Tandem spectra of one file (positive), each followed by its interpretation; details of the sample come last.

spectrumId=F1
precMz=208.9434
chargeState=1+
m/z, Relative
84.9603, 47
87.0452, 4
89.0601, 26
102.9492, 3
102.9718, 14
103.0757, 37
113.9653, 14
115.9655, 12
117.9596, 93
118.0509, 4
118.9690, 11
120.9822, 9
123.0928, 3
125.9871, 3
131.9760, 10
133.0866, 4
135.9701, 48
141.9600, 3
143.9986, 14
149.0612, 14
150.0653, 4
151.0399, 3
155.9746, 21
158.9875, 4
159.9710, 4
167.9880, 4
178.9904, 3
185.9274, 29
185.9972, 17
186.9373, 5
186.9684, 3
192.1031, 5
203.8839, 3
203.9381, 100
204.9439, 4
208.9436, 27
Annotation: Reads as inorganic or metal-containing ion. (p = 0.80). Eluted at 665 s.

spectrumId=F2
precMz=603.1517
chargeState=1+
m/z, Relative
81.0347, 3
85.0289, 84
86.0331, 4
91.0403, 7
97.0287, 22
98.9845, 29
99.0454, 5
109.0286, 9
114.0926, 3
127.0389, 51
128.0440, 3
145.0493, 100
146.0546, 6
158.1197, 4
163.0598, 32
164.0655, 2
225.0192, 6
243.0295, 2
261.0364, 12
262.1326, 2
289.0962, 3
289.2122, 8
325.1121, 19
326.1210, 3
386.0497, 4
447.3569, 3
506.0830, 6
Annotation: Tentative composition C30H28NaO12+. The call may need more than this one scan. (p = 0.63). Eluted at 24 s.
Annotated peaks: 163.0598 C6H11O5+; 145.0493 C6H9O4+; 127.0389 C6H7O3+; 109.0286 C6H5O2+; 99.0454 C5H7O2+; 97.0287 C5H5O2+; 91.0403 C3H7O3+; 85.0289 C4H5O2+
Ranked candidates for C15H14O6 [2M+Na]+: epicatechin, Oc1cc(O)c2c(c1)OC(c1ccc(O)c(O)c1)C(O)C2 0.30; something else 0.70

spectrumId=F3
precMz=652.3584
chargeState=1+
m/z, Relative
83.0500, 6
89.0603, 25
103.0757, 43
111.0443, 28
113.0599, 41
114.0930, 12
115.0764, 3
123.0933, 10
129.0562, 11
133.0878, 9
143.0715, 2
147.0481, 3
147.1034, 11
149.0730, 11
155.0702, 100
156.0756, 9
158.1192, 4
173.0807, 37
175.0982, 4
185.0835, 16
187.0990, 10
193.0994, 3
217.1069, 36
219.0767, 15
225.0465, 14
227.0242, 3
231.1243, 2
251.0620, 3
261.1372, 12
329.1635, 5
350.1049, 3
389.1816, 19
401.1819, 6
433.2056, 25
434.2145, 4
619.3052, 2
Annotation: Low-mass fragments fit 123.0933 C7H11N2+, 114.0930 C6H12NO+, 89.0603 C4H9O2+. No confident formula. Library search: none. Eluted at 277 s.

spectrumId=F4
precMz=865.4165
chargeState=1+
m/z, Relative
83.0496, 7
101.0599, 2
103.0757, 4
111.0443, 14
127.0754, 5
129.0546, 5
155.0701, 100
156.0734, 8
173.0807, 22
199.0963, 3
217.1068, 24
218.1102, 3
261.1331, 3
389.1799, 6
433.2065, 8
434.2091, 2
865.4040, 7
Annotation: Tentative composition C40H65O20+. (p = 0.81). Eluted at 374 s.
Annotated peaks: 865.4040 C40H65O20+ (precursor); 217.1068 C10H17O5+; 129.0546 C6H9O3+; 127.0754 C7H11O2+; 111.0443 C6H7O2+; 83.0496 C5H7O+

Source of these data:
Source: Homo sapiens
Instrument: Q Exactive
Study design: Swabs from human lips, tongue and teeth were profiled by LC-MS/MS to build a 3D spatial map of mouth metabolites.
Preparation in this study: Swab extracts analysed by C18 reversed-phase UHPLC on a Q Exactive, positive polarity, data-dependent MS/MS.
Material: mouth swab
Method: C18 RP-UHPLC, Q Exactive, positive mode
Project: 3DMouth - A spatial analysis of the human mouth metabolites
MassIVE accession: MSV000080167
